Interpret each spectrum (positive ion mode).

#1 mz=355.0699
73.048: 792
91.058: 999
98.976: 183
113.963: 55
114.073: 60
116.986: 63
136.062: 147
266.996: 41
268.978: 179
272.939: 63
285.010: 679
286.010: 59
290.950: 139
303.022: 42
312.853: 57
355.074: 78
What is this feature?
Reads as siloxane background ion. Confidence 0.95.

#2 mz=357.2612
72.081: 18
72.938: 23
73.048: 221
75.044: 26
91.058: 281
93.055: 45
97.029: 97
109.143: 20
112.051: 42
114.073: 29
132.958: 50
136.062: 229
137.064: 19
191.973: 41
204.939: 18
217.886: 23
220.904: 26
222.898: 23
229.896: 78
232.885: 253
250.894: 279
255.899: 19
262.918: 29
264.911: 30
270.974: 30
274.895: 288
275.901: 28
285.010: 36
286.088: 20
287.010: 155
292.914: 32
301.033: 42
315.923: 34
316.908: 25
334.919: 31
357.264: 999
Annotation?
The ion is C18H38NaO5+. Another ion of the same compound would help confirm this. Some main peaks are unassigned, so the spectrum may be mixed.

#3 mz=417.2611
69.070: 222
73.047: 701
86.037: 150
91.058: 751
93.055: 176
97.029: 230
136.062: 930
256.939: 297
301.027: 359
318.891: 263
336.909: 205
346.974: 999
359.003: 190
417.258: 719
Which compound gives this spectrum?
Fragments with one fitting formula: 136.062 C5H6N5+, 97.029 C5H5O2+, 93.055 C3H9O3+, 69.070 C5H9+.

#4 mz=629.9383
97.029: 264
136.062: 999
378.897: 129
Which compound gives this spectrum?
Fragments with one fitting formula: 136.062 C5H6N5+, 97.029 C5H5O2+.

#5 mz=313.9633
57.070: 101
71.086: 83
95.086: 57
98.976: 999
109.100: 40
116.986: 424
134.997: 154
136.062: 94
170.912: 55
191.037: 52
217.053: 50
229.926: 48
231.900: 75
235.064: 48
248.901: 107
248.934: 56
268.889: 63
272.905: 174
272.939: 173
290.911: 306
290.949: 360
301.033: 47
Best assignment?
Fragments with one fitting formula: 95.086 C7H11+, 71.086 C5H11+, 57.070 C4H9+.

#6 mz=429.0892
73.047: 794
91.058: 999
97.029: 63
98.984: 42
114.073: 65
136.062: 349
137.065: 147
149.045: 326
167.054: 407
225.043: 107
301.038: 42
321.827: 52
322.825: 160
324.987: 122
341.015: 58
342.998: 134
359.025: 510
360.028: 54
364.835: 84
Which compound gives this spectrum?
Reads as siloxane background ion. Confidence 0.95.

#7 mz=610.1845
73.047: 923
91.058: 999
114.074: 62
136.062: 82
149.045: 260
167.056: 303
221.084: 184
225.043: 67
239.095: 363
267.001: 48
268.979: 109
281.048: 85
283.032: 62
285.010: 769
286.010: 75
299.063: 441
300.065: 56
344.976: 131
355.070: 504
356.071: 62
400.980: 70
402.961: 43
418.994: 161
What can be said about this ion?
Reads as siloxane background ion. Confidence 0.95.

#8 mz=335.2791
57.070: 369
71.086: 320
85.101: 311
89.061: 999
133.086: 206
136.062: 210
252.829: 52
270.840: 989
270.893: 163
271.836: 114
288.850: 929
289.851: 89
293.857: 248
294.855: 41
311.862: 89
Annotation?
Tentatively 2-[2-[2-(2-decoxyethoxy)ethoxy]ethoxy]ethanol, CCCCCCCCCCOCCOCCOCCOCCO or a related isomer (C18H38O5, [M+H]+). Some main peaks are unassigned, so the spectrum may be mixed.

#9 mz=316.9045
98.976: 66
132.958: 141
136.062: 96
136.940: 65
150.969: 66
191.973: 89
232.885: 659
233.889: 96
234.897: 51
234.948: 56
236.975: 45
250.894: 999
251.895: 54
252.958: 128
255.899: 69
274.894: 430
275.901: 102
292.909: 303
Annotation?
Reads as inorganic or metal-containing ion. Confidence 0.80.

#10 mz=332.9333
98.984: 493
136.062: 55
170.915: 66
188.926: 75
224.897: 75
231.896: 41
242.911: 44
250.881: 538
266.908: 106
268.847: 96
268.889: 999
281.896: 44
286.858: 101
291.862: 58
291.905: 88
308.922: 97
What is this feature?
Reads as inorganic or metal-containing ion. Confidence 0.80.

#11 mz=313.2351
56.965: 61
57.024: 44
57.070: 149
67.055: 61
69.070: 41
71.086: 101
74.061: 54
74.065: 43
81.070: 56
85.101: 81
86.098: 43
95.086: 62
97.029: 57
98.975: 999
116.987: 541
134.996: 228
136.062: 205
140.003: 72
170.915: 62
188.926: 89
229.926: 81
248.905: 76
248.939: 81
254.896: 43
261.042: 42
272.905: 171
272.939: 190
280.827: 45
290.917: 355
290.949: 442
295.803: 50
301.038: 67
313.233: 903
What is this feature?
Fragments with one fitting formula: 97.029 C5H5O2+, 95.086 C7H11+, 85.101 C6H13+, 81.070 C6H9+, 74.061 C3H8NO+, 71.086 C5H11+, 67.055 C5H7+, 57.070 C4H9+.

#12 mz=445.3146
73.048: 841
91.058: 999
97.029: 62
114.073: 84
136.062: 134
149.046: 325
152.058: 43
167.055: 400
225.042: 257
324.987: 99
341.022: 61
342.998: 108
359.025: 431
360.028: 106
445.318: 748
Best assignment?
Reads as siloxane background ion. Confidence 0.95.

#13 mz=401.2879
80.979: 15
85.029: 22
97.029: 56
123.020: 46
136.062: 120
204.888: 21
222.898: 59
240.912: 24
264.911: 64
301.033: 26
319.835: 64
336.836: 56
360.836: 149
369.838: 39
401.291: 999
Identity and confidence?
Tentative composition C20H42NaO6+. Another ion of the same compound would help confirm this.

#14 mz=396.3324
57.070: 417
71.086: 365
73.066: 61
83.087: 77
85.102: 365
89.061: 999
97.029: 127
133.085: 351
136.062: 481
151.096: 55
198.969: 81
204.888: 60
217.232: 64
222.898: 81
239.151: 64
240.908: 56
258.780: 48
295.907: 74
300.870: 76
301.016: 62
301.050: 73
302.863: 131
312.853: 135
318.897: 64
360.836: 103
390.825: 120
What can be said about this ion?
Tentative composition C20H46NO6+. Class: Organooxygen compounds. This scan alone may not settle the call. Confidence 0.79.
Peak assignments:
57.070 C4H9+
71.086 C5H11+
73.066 C4H9O+
83.087 C6H11+
85.102 C6H13+
89.061 C4H9O2+
97.029 C5H5O2+
133.085 C6H13O3+

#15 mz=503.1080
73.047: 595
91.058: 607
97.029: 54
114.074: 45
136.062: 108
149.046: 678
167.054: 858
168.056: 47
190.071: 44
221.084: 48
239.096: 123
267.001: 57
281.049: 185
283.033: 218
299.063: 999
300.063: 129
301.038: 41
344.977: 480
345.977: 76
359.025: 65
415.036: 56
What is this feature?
Fragments with one fitting formula: 136.062 C5H6N5+, 97.029 C5H5O2+.

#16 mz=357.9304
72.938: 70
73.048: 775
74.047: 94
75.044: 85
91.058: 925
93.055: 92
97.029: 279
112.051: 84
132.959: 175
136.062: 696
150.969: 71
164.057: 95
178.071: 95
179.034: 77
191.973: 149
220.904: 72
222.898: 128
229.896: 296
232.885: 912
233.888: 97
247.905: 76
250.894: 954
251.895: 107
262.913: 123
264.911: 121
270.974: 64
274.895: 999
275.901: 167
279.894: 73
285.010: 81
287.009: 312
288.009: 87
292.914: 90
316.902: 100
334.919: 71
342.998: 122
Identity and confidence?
Probably not a sample metabolite as such: iron adduct ion, FeC10H8NO8S+. Confidence 0.51.

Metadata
Species named by the depositors: Rattus norvegicus
Instrument: Thermo Q Exactive HF-X Orbitrap
Run details: method: positive ion mode, reversed phase HSS T3; material: Rat H9C2 cell line; chromatography: Reversed phase; ACQUITY UPLC HSS T3 (100 x 2.1mm,1.8um)
Title: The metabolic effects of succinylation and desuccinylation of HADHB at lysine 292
